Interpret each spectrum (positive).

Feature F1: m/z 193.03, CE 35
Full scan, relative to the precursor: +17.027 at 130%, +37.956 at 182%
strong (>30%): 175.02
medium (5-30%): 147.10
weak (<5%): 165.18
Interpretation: Best ion formula, uncertain: C6H9O7+. This scan alone may not settle the call. Elutes at 8.3 min.

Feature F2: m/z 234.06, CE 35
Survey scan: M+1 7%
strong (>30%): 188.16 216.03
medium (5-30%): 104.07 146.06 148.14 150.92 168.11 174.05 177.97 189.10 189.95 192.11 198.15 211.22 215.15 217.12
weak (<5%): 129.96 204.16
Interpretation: Best ion formula, uncertain: C8H12NO7+. This ion alone may not settle the call. Elutes at 8.3 min.

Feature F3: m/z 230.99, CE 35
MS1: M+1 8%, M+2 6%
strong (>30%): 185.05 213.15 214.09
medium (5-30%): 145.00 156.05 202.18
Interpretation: Best ion formula, uncertain: C6H8KO7+. This ion alone may not settle the call. Elutes at 8.3 min.

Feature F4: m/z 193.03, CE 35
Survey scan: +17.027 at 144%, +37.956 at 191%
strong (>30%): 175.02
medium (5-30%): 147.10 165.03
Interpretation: Best ion formula, uncertain: C6H9O7+. This scan alone may not settle the call. Elutes at 8.3 min.

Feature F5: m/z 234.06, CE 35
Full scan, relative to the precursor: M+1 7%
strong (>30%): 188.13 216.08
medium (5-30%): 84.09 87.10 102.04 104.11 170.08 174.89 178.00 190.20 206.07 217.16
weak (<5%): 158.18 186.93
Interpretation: Best ion formula, uncertain: C8H12NO7+. This ion alone may not settle the call. Elutes at 8.3 min.

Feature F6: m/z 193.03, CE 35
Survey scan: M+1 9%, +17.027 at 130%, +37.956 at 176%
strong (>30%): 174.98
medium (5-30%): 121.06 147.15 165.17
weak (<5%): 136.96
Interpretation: Best ion formula, uncertain: C6H9O7+. This scan alone may not settle the call. Elutes at 8.3 min.

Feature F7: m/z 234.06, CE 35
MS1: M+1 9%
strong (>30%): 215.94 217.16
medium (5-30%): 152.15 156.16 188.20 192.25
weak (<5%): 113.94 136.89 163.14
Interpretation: Best ion formula, uncertain: C8H12NO7+. This ion alone may not settle the call. Elutes at 8.3 min.

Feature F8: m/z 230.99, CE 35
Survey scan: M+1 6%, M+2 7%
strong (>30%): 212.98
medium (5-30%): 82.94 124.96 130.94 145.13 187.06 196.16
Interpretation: Likely inorganic or metal-containing ion. Estimated probability 0.65. Elutes at 8.3 min.

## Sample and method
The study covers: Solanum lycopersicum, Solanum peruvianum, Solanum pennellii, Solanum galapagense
Mass spectrometer: LTQ-FT (Thermo Fisher Scientific)
This injection: organism: Solanum pimpinellifolium; cultivar: LA1589; tissue: fruit
Data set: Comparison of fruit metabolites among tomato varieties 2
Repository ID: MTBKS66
